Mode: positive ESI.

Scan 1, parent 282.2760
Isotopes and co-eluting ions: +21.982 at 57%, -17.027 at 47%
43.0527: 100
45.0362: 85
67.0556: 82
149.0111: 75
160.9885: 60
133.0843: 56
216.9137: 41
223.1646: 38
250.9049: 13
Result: Best ion formula, uncertain: C18H36NO+. This scan alone may not settle the call. Some main peaks are unassigned, so the spectrum may be mixed. tR 24.6 min. CE 20.

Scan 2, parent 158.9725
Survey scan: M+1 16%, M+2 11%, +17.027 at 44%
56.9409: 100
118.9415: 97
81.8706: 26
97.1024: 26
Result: Likely inorganic or metal-containing ion. tR 24.6 min. CE 20.

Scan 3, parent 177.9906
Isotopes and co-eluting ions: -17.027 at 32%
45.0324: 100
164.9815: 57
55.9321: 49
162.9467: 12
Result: Likely inorganic or metal-containing ion. tR 24.6 min. CE 20.

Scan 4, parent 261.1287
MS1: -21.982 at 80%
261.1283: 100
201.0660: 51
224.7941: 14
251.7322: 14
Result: Composition C10H22NaO6+; not identified further. Another ion of the same compound would help confirm this. tR 24.6 min. CE 20.

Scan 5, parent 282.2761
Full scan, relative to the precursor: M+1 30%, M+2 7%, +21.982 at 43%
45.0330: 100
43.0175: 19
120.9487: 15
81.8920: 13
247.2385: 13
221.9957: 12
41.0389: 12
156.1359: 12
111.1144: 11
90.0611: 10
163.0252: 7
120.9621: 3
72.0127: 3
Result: Best ion formula, uncertain: C18H36NO+. This scan alone may not settle the call. tR 24.6 min. CE 20.
Annotated peaks: 41.0389: C3H5+; 43.0175: C2H3O+; 45.0330: C2H5O+

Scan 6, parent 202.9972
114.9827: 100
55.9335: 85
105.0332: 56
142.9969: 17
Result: Likely inorganic or metal-containing ion. tR 24.6 min. CE 20.

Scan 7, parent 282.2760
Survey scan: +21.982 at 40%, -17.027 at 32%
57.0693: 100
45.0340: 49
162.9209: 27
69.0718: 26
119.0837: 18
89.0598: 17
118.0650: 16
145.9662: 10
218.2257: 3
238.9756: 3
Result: Best ion formula, uncertain: C18H36NO+. This scan alone may not settle the call. tR 24.6 min. CE 20.
Annotated peaks: 45.0340: C2H5O+; 57.0693: C4H9+; 119.0837: C9H11+

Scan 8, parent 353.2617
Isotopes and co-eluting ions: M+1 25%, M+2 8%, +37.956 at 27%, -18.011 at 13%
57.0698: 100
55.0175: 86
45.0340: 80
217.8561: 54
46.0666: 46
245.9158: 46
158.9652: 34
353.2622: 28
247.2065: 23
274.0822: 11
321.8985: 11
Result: By mass alone: 57.0698 C4H9+, 55.0175 C3H3O+. tR 24.6 min. CE 20.

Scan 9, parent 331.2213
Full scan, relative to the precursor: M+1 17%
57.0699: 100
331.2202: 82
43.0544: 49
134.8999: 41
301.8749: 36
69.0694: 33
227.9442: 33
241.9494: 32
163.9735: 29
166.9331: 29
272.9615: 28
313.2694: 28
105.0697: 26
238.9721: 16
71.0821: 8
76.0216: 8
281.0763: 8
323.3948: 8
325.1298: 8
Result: By mass alone: 105.0697 C8H9+, 69.0694 C5H9+, 57.0699 C4H9+, 43.0544 C3H7+. tR 24.6 min. CE 20.

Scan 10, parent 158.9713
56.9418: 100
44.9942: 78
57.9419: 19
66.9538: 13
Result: Likely inorganic or metal-containing ion. tR 24.6 min. CE 20.

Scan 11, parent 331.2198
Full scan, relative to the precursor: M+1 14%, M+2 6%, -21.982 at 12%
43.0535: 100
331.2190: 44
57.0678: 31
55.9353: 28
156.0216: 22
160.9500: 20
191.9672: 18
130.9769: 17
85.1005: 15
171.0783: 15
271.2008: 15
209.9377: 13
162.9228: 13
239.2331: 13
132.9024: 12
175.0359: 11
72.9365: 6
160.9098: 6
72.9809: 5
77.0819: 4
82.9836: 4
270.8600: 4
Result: Precursor loses C2H4O2 to 271.2008. By mass alone: 85.1005 C6H13+, 43.0535 C3H7+. tR 24.6 min. CE 20.

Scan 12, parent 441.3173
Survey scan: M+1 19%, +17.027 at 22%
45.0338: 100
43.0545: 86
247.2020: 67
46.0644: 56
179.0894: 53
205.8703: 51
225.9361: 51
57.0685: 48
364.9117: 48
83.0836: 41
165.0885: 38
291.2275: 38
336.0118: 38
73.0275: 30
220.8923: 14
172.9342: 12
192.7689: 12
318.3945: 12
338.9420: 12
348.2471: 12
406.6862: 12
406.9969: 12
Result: By mass alone: 73.0275 C3H5O2+, 46.0644 C2H8N+. tR 24.6 min. CE 20.

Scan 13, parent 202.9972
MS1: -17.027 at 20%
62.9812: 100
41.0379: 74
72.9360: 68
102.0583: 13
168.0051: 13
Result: Reads as iron adduct ion (FeC6H11O4+). This scan alone may not settle the call. tR 24.6 min. CE 20.

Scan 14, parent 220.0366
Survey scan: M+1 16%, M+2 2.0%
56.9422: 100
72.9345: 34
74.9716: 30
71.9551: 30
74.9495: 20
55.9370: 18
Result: Reads as iron adduct ion (FeC7H16O4+). tR 24.6 min. CE 20.

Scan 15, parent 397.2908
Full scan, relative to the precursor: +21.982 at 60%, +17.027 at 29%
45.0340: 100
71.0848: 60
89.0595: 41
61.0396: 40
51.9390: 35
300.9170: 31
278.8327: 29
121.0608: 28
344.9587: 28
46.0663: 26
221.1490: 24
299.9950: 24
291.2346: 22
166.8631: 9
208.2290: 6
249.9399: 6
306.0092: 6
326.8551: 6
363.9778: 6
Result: By mass alone: 89.0595 C4H9O2+, 71.0848 C5H11+. Possible markers: 89.0595 (polyethylene glycol unit). tR 24.6 min. CE 20.

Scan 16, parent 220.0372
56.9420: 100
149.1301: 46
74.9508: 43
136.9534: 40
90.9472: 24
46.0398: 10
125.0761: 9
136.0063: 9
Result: Likely inorganic or metal-containing ion. tR 24.6 min. CE 20.

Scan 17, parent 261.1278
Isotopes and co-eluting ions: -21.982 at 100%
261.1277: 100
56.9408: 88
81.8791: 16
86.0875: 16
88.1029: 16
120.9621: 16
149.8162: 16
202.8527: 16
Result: Best ion formula, uncertain: C10H22NaO6+. Another ion of the same compound would help confirm this. Some main peaks are unassigned, so the spectrum may be mixed. tR 24.6 min. CE 20.

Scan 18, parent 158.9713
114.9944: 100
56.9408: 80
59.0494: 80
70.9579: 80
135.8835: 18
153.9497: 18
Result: Likely inorganic or metal-containing ion. tR 24.6 min. CE 20.

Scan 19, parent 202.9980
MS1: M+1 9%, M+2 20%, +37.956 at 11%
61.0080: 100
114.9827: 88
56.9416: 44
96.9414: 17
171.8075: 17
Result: Likely inorganic or metal-containing ion. tR 24.6 min. CE 20.

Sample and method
Sample origin: Homo sapiens
MS platform: Bruker TIMS tof MS
Extract: FASP residue (concentrate)
Material: urine
Sample: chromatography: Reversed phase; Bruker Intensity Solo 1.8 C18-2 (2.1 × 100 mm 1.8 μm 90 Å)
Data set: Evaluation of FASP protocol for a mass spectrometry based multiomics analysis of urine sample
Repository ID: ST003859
